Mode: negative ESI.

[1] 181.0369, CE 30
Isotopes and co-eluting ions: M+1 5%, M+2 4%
181.037 100 precursor
168.886 1
138.056 5
138.031 38 C5H4N3O2- (loss of HNCO)
122.024 3
119.050 3
96.020 2 C3H2N3O- (loss of C3H3NO2)
92.953 1
83.025 6 C3H3N2O- (loss of C3H2N2O2)
83.020 1
65.079 1
Annotation: [M-H]- of C6H6N4O3; a weak lead is 1-methyluric acid, Cn1c(=O)[nH]c2[nH]c(=O)[nH]c2c1=O or something close to it. Class: Imidazopyrimidines. (p = 0.52). Retention 1.9 min.
Structure candidates for C6H6N4O3 [M-H]-, most likely first: 37% 1-methyluric acid, Cn1c(=O)[nH]c2[nH]c(=O)[nH]c2c1=O; 8% 9-Methyluric acid, Cn1c(=O)[nH]c2c(=O)[nH]c(=O)[nH]c21; 55% other

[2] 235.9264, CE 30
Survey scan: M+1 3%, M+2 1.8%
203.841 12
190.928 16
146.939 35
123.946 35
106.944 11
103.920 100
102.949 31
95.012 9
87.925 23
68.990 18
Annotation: Likely inorganic or metal-containing ion. (p = 0.80). Retention 2.0 min.

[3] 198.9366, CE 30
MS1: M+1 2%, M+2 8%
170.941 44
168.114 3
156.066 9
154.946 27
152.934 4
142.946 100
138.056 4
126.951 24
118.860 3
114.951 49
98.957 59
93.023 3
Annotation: Likely inorganic or metal-containing ion. (p = 0.80). Retention 2.0 min.

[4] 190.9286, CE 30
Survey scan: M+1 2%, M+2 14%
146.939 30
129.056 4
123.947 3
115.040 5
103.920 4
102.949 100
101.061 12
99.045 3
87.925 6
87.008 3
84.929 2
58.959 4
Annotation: Likely inorganic or metal-containing ion. (p = 0.80). Retention 2.0 min.

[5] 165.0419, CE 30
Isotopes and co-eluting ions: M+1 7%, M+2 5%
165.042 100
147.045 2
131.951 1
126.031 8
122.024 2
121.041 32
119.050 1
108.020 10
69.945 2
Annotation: The ion is C6H5N4O2-. Retention 2.2 min.

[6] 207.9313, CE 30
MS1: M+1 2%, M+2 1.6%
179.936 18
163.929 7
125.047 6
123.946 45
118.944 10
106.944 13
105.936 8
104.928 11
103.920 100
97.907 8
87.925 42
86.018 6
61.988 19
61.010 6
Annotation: Likely inorganic or metal-containing ion. (p = 0.80). Retention 2.2 min.

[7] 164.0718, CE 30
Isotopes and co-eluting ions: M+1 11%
164.072 59 precursor
148.048 3
147.045 100 C9H7O2- (loss of NH3)
126.837 4
126.031 27
121.041 45
108.020 26
82.030 5 C4H4NO- (loss of C5H6O)
72.009 34 C2H2NO2- (loss of C7H8)
61.988 6
Annotation: Likely Phenylalanine, NC(Cc1ccccc1)C(=O)O (C9H11NO2, [M-H]-). Class: Carboxylic acids and derivatives. (p = 0.71). Retention 2.3 min.
Structure candidates for C9H11NO2 [M-H]-, most likely first: 71% Phenylalanine, NC(Cc1ccccc1)C(=O)O; 29% other

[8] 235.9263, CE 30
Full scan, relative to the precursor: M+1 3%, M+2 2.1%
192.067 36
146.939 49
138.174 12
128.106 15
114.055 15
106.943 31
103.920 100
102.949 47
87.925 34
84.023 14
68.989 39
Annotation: Likely inorganic or metal-containing ion. This scan alone may not settle the call. (p = 0.78). Retention 2.5 min.

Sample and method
Acquired on: Thermo Scientific Q Exactive Plus
